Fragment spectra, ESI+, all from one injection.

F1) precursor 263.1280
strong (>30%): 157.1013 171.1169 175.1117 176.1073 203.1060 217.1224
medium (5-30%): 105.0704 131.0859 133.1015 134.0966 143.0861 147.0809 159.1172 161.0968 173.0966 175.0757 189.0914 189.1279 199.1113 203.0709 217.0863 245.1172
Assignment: Precursor loses H2O to 245.1172, CH2O2 to 217.1224, CH2O2 + H2O to 199.1113, C2H2O3 to 189.1279. Low-mass fragments fit 171.1169 C13H15+, 159.1172 C12H15+, 157.1013 C12H13+, 143.0861 C11H11+, 134.0966 C9H12N+, 133.1015 C10H13+, 131.0859 C10H11+, 105.0704 C8H9+. RT = 4.6 min

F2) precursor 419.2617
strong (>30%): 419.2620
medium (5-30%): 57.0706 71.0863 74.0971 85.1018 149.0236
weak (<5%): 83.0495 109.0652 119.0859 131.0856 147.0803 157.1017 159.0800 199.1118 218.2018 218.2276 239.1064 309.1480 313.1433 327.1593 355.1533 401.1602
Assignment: Likely formula C19H40O8 ([M+Na]+, ion C19H40NaO8+). Another ion of the same compound would help confirm this. RT = 5.1 min.
Peak assignments: 419.2620 = C19H40NaO8+ precursor; 199.1118 = C14H15O+; 159.0800 = C11H11O+; 157.1017 = C12H13+; 147.0803 = C10H11O+; 131.0856 = C10H11+; 119.0859 = C9H11+; 109.0652 = C7H9O+; 85.1018 = C6H13+; 83.0495 = C5H7O+; 71.0863 = C5H11+; 57.0706 = C4H9+

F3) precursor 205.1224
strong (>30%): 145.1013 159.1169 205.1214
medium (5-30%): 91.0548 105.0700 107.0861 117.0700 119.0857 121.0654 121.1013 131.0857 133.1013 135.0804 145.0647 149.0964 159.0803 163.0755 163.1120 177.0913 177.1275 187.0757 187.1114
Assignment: Precursor loses H2O to 187.1114, CH2O2 to 159.1169, C2H6O to 159.0803, C2H4O2 to 145.1013. Low-mass fragments fit 163.1120 C11H15O+, 159.1169 C12H15+, 149.0964 C10H13O+, 145.1013 C11H13+, 135.0804 C9H11O+, 133.1013 C10H13+, 131.0857 C10H11+, 121.1013 C9H13+, 121.0654 C8H9O+, 119.0857 C9H11+, 117.0700 C9H9+, 107.0861 C8H11+, 105.0700 C8H9+, 91.0548 C7H7+. RT = 5.2 min

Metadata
Source given for the study: environmental samples
Mass spectrometer: Q Exactive HF
Preparation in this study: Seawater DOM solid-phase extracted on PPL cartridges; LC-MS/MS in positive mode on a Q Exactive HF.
Run details: setting: ocean cast 12; material: seawater dissolved organic matter; method: LC-MS/MS positive mode, Q Exactive HF; extract: PPL solid-phase extraction
Study: LC-MS/MS based non-targeted metabolomics from PPL solid-phase-extracted DOM from EXPORTS
Accession: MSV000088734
